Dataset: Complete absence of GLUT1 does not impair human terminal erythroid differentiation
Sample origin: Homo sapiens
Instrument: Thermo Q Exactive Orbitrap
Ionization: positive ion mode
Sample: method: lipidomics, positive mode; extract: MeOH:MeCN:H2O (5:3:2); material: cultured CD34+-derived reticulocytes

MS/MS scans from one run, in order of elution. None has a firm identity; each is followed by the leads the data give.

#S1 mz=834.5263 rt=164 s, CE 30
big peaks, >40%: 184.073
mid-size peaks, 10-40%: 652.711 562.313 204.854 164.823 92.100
Tentative composition C46H77NO10P+.
Candidates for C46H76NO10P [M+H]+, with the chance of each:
CCC=CCC=CCC(O)C=CC=CCC=CCCCC(=O)OCC(COP(=O)([O-])OCC[N+](C)(C)C)OC(=O)CCCCCCCCc1oc(CCC)c(C)c1C 14%
not listed 86%
Peaks:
562.313: C27H49NO9P+
184.073: C5H15NO4P+

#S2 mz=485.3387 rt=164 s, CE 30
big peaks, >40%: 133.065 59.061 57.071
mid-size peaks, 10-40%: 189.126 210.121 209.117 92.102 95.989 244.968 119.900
Low-mass fragments fit 59.061 C2H7N2+, 57.071 C4H9+.

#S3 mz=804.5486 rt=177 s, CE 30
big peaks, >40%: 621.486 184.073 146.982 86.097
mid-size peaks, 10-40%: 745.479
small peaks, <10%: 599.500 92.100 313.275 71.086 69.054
Likely the lipid PC 38:7 (C46H78NO8P, [M+H]+).
Peaks:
745.479: C43H70O8P+
621.486: C34H70O7P+
313.275: C19H37O3+
184.073: C5H15NO4P+
86.097: C5H12N+
71.086: C5H11+

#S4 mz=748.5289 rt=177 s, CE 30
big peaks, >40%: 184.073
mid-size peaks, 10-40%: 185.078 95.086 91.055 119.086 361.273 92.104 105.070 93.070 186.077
Tentative composition C43H75NO7P+. Likely class: Glycerophospholipids.
Peaks:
361.273: C23H37O3+
184.073: C5H15NO4P+
119.086: C9H11+
105.070: C8H9+
95.086: C7H11+
93.070: C7H9+
91.055: C7H7+

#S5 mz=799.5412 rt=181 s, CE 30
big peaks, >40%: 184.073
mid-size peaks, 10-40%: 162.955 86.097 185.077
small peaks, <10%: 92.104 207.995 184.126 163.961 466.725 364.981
Tentatively the lipid PC O-34:2;O (C42H82NO8P, [M+K]+). What was isolated is the M+1 isotope of that ion.

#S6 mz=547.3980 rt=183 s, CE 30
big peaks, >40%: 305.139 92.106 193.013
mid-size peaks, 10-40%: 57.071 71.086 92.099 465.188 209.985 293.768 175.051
C33H55O6+; most likely C33H54O6 as [M+H]+. No structure assigned. Likely class: Benzene and substituted derivatives.
Candidates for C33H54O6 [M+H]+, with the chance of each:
Tris(2-ethylhexyl)trimellitate, CCCCC(CC)COC(=O)c1ccc(C(=O)OCC(CC)CCCC)c(C(=O)OCC(CC)CCCC)c1 30%
tris(6-methylheptyl) benzene-1,2,4-tricarboxylate, CC(C)CCCCCOC(=O)c1ccc(C(=O)OCCCCCC(C)C)c(C(=O)OCCCCCC(C)C)c1 12%
trioctyl benzene-1,2,4-tricarboxylate, CCCCCCCCOC(=O)c1ccc(C(=O)OCCCCCCCC)c(C(=O)OCCCCCCCC)c1 11%
tris(2-ethylhexyl) benzene-1,2,3-tricarboxylate, CCCCC(CC)COC(=O)c1cccc(C(=O)OCC(CC)CCCC)c1C(=O)OCC(CC)CCCC 4%
tris(6-methylheptyl) benzene-1,2,3-tricarboxylate, CC(C)CCCCCOC(=O)c1cccc(C(=O)OCCCCCC(C)C)c1C(=O)OCCCCCC(C)C 4%
not listed 39%
Peaks:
305.139: C17H21O5+
193.013: C9H5O5+
71.086: C5H11+
57.071: C4H9+

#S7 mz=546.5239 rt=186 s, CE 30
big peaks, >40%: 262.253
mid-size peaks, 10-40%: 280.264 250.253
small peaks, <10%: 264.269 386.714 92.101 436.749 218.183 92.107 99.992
Tentatively the lipid Cer 36:2;O2 (C36H69NO3, [M+H-H2O]+).
Peaks:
280.264: C18H34NO+
264.269: C18H34N+
262.253: C18H32N+
250.253: C17H32N+

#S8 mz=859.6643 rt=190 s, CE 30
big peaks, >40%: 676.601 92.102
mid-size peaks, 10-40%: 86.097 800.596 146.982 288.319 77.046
C49H93N2NaO6P+; most likely C49H93N2O6P as [M+Na]+. No structure assigned. Likely class: Sphingolipids.
Peaks:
800.596: C46H84NNaO6P+
146.982: C2H5NaO4P+
86.097: C5H12N+

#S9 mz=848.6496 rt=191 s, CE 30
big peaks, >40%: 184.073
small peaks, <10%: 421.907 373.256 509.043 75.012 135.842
Tentative composition C48H92NNaO7P+. Another ion of the same compound would help confirm this.

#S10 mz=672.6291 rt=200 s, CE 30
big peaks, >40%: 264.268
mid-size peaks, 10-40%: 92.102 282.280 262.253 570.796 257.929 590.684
Tentative composition C44H82NO3+.

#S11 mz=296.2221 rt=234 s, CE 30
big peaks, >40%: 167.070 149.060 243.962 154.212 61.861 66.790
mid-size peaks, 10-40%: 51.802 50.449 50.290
Tentative composition C17H30NO3+. Much of the strong signal is not assigned to this ion. The spectrum may be mixed.

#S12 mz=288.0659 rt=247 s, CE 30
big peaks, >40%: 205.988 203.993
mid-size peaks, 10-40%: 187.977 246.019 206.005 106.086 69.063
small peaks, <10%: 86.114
Low-mass fragments fit 106.086 C4H12NO2+. The spectrum may be mixed.

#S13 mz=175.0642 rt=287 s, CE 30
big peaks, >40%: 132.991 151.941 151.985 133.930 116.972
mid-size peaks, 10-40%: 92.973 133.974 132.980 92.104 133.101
No confident match or formula. The spectrum may be mixed.

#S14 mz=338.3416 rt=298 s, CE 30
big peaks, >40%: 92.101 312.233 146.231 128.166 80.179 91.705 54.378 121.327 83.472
Tentative composition C22H44NO+. Much of the strong signal is not assigned to this ion.

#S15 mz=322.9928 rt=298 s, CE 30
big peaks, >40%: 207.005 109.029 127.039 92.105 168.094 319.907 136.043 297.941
Ion formula C6H13O11P2+; adduct and structure open. This scan alone may not settle the call. Much of the strong signal is not assigned to this ion.

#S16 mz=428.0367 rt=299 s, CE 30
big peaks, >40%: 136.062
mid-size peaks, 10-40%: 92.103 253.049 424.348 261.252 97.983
Tentatively Adenosine 3',5'-diphosphate, Nc1ncnc2c1ncn2C1OC(COP(=O)(O)O)C(OP(=O)(O)O)C1O or a related isomer (C10H15N5O10P2, [M+H]+). Likely class: Purine nucleotides.
Candidates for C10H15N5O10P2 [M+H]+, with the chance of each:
Adenosine 3',5'-diphosphate, Nc1ncnc2c1ncn2C1OC(COP(=O)(O)O)C(OP(=O)(O)O)C1O 35%
Adenosine 5'-diphosphate, Nc1ncnc2c1ncn2C1OC(COP(=O)(O)OP(=O)(O)O)C(O)C1O 7%
adenosine-2'-5'-diphosphate, Nc1ncnc2c1ncn2C1OC(COP(=O)(O)O)C(O)C1OP(=O)(O)O 7%
not listed 51%
Peaks:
253.049: C9H10N4O3P+
136.062: C5H6N5+
